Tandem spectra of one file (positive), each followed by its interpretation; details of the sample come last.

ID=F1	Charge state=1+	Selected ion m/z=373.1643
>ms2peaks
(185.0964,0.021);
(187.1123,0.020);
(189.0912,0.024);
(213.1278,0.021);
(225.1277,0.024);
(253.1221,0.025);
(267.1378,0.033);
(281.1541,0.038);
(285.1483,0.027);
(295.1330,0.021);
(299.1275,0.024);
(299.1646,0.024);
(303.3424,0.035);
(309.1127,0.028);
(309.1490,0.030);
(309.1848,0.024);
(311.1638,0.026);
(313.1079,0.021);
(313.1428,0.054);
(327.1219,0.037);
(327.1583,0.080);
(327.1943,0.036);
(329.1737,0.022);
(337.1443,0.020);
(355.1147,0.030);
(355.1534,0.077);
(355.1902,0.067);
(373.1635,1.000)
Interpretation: Neutral losses: 2 H2O to 337.1443, CH2O2 + H2O to 309.1490, C2H2O3 to 299.1646. Observed at 517 s.

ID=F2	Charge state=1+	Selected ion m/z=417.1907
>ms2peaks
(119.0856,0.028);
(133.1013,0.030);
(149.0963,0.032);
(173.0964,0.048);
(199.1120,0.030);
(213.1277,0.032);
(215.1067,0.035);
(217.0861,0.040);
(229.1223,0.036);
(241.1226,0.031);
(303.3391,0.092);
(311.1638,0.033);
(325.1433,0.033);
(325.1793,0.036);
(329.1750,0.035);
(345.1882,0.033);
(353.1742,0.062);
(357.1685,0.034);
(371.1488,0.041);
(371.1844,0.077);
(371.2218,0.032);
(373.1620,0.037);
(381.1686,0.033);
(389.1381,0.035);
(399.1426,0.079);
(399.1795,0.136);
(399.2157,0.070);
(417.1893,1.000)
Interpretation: Small ions: 133.1013 C10H13+, 119.0856 C9H11+. Observed at 517 s.

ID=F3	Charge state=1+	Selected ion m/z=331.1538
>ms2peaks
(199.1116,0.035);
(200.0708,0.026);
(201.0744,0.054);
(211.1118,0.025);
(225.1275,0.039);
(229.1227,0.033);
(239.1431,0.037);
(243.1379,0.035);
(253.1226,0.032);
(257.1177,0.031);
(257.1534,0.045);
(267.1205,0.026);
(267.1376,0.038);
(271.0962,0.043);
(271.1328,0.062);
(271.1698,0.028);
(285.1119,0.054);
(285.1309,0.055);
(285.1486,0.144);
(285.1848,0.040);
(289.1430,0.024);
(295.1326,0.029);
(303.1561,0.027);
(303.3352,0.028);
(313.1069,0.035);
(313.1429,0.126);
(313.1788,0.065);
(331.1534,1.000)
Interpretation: Neutral losses: CH2O2 to 285.1486, C2H4O2 to 271.1328, C2H2O3 to 257.1534, C5H8O4 to 199.1116. Observed at 518 s.

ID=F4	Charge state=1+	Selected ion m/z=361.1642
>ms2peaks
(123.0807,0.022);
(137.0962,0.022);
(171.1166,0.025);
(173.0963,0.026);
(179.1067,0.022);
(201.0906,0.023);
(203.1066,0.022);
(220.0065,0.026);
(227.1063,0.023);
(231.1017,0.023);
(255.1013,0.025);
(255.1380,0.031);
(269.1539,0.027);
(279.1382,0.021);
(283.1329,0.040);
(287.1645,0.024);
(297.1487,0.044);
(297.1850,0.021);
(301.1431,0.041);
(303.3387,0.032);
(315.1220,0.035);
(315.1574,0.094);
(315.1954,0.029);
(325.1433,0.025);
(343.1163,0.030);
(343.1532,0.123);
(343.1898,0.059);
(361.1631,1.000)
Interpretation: Neutral losses: 2 H2O to 325.1433, CH2O2 + H2O to 297.1487, C2H2O3 to 287.1645. Small ions: 123.0807 C8H11O+. Observed at 518 s.

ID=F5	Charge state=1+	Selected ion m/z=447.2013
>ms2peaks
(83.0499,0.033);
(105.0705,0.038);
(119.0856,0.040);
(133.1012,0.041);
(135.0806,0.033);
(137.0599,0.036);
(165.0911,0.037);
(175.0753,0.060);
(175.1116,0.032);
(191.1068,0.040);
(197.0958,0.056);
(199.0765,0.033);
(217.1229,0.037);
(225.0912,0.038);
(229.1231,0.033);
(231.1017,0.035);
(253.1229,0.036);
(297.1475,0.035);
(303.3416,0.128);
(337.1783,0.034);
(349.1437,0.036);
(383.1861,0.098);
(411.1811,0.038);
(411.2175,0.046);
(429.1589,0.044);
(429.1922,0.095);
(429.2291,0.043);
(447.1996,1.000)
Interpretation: Neutral losses: H2O to 429.1922, 2 H2O to 411.1811, CH2O2 + H2O to 383.1861. Small ions: 133.1012 C10H13+, 119.0856 C9H11+, 105.0705 C8H9+, 83.0499 C5H7O+. Observed at 519 s.

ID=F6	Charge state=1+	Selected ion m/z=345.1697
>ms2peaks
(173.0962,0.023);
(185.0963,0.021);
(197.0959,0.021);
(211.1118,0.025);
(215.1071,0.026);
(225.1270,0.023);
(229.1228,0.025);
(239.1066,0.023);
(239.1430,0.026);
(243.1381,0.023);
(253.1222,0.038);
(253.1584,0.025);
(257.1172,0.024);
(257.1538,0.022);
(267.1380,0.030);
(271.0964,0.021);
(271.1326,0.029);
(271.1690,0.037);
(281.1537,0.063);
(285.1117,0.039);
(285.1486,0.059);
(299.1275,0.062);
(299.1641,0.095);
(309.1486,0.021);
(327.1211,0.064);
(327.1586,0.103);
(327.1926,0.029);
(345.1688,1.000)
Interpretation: Neutral losses: C2H4O2 to 285.1486, CH2O2 + H2O to 281.1537. Observed at 519 s.

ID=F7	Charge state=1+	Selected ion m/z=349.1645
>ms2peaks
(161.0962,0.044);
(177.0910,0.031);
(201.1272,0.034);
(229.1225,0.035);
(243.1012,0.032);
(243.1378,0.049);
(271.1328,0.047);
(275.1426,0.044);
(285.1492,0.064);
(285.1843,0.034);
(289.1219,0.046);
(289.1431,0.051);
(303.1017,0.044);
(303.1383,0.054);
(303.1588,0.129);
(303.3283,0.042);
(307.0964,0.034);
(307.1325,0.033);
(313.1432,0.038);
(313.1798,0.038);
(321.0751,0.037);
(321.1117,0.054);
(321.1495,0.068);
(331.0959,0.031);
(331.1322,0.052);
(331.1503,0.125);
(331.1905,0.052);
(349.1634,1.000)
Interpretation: Neutral losses: CH2O2 + H2O to 285.1492. Observed at 520 s.

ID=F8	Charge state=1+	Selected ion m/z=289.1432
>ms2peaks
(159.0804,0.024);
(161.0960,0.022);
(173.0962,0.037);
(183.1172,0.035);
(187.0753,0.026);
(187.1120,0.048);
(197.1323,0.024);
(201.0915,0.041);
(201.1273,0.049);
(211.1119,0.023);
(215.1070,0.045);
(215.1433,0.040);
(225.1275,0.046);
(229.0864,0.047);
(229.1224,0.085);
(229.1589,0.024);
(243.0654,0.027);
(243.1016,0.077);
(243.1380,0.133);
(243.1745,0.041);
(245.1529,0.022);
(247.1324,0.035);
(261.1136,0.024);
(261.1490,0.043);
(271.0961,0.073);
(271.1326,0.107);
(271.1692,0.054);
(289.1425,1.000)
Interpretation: Neutral losses: CH2O2 to 243.1380, C2H6O to 243.1016, C2H4O2 to 229.1224, CH2O2 + H2O to 225.1275. Observed at 520 s.

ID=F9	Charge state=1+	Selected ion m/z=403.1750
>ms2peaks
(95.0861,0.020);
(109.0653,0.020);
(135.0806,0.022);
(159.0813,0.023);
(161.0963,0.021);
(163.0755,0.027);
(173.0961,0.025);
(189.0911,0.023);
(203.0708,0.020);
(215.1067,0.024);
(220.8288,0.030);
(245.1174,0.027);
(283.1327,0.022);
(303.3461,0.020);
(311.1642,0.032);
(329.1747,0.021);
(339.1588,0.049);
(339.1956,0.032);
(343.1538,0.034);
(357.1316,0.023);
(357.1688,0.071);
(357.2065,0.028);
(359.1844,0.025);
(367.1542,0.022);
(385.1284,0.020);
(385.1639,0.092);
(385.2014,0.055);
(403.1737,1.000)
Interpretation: Small ions: 109.0653 C7H9O+, 95.0861 C7H11+. Observed at 521 s.

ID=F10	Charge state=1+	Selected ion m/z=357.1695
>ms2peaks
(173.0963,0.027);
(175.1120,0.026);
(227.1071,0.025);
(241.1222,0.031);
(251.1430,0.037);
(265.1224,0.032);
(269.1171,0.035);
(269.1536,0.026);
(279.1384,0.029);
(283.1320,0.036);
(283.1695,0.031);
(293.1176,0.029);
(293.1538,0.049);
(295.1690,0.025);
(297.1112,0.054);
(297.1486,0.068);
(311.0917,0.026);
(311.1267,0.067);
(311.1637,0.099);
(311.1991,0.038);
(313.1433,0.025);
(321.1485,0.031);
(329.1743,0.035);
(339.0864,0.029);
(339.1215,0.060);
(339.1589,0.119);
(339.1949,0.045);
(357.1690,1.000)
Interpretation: Composition C21H25O5+; not identified further. Observed at 522 s.

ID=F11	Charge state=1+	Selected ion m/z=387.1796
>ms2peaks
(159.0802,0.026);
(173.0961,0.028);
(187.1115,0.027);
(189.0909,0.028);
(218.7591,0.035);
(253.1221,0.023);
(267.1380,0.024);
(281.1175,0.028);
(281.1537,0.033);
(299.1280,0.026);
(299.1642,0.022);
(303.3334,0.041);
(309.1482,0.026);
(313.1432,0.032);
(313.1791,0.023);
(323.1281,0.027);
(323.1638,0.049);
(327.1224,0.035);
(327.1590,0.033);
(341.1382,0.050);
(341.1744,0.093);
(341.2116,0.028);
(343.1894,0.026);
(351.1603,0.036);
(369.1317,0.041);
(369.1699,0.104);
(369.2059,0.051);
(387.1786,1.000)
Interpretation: Neutral losses: H2O to 369.1699, 2 H2O to 351.1603, C2H6O to 341.1382, CH2O2 + H2O to 323.1638. Observed at 523 s.

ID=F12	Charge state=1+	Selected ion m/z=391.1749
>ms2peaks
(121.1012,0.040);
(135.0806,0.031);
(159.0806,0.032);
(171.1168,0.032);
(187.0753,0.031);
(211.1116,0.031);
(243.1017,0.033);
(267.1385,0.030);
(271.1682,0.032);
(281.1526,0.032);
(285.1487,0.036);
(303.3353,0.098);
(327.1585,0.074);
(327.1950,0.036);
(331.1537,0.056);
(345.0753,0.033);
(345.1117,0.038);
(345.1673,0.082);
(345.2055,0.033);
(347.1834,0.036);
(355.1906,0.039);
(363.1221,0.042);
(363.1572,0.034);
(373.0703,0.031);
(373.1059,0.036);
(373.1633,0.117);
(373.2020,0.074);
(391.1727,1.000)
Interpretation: Neutral losses: C6H12O6 to 211.1116. Small ions: 121.1012 C9H13+. Observed at 523 s.

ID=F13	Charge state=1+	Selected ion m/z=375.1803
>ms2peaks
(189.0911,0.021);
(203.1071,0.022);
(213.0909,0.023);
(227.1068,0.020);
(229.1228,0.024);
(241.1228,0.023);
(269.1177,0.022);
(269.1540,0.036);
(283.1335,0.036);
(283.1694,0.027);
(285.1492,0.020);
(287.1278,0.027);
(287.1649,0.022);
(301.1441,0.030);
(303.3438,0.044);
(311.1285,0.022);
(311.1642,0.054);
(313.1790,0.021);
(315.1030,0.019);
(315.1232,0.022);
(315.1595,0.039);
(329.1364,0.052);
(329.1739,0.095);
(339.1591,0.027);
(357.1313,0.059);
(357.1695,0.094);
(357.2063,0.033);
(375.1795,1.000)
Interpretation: Neutral losses: C2H4O2 to 315.1595, C6H10O4 to 229.1228. Observed at 524 s.

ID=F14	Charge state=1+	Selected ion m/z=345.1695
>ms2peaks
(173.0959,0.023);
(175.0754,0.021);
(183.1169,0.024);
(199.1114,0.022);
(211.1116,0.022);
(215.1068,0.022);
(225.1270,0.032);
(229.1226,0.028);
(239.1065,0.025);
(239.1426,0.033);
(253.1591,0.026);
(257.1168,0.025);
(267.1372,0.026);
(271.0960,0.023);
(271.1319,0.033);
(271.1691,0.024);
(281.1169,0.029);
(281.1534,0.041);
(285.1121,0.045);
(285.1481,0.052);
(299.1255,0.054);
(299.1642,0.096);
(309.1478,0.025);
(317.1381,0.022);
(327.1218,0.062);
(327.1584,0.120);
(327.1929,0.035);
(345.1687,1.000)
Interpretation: Neutral losses: CH2O2 to 299.1642, C2H2O3 to 271.1691, C6H10O4 to 199.1114, C6H10O5 to 183.1169. Observed at 525 s.

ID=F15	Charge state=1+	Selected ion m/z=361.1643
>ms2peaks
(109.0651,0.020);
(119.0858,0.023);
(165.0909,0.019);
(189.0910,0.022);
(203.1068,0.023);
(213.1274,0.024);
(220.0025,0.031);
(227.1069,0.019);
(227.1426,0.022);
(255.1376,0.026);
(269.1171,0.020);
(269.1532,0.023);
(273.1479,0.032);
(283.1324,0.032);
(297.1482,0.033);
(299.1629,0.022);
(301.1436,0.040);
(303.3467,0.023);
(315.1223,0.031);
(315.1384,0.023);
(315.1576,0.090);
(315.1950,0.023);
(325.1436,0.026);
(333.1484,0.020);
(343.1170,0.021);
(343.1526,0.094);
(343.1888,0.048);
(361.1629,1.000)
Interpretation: Neutral losses: 2 H2O to 325.1436, C2H4O2 to 301.1436. Small ions: 119.0858 C9H11+, 109.0651 C7H9O+. Observed at 525 s.

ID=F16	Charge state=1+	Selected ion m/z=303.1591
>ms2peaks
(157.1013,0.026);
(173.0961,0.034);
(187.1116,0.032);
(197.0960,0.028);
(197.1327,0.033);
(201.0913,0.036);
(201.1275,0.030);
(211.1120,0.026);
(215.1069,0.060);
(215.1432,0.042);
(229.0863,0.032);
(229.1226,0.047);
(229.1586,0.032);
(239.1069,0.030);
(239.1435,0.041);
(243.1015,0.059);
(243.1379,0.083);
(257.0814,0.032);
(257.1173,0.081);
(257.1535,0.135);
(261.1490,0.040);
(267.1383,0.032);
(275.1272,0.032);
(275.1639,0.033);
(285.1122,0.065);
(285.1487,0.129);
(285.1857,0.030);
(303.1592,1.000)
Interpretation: Composition C18H23O4+; not identified further. Observed at 526 s.
Annotated peaks: 157.1013 = C12H13+; 173.0961 = C12H13O+; 187.1116 = C13H15O+; 197.0960 = C14H13O+; 197.1327 = C15H17+; 201.0913 = C13H13O2+; 201.1275 = C14H17O+; 211.1120 = C15H15O+ (loss of C3H8O3); 215.1069 = C14H15O2+ (loss of C4H8O2); 215.1432 = C15H19O+ (loss of C3H4O3); 229.0863 = C14H13O3+ (loss of C4H10O); 229.1226 = C15H17O2+ (loss of C3H6O2); 239.1069 = C16H15O2+ (loss of C2H8O2); 239.1435 = C17H19O+ (loss of CH2O2 + H2O); 257.1173 = C16H17O3+ (loss of C2H6O); 261.1490 = C16H21O3+ (loss of C2H2O); 267.1383 = C18H19O2+ (loss of 2 H2O); 285.1487 = C18H21O3+ (loss of H2O); 303.1592 = C18H23O4+ precursor

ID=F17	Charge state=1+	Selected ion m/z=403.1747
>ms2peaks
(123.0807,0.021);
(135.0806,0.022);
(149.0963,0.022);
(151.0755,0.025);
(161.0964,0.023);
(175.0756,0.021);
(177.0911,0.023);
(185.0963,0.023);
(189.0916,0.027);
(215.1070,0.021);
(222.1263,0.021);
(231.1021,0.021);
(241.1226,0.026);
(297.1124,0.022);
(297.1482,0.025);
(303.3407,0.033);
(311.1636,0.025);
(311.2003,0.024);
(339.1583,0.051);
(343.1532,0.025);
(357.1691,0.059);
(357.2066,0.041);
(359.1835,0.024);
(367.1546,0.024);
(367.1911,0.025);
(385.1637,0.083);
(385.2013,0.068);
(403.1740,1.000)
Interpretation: Neutral losses: 2 H2O to 367.1546, C6H10O5 to 241.1226. Small ions: 123.0807 C8H11O+. Observed at 528 s.

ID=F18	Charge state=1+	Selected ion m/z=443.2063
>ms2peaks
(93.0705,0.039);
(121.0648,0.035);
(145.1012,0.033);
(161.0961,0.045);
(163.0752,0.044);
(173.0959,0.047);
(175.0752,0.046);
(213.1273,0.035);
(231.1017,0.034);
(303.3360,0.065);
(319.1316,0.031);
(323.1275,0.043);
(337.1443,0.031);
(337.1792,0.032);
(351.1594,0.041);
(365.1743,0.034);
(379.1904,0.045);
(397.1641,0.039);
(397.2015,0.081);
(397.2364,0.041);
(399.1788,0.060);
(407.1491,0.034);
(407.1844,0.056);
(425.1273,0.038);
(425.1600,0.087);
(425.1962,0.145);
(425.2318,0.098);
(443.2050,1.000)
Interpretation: Neutral losses: CH2O2 to 397.2015. Small ions: 93.0705 C7H9+. Observed at 529 s.

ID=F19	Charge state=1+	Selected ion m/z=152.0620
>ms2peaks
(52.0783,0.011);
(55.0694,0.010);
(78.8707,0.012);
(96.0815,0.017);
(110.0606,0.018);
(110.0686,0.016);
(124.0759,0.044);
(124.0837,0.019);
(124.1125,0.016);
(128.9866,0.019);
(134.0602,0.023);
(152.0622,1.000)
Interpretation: Unknown. Observed at 529 s.

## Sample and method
MS platform: Orbitrap QExactive HF
Preparation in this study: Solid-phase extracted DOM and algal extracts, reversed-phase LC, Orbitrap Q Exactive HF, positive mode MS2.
Material: Suwannee River NOM reference standard
Run type: standard
Title: DOM Interlab-LCMS 2021 - lab15
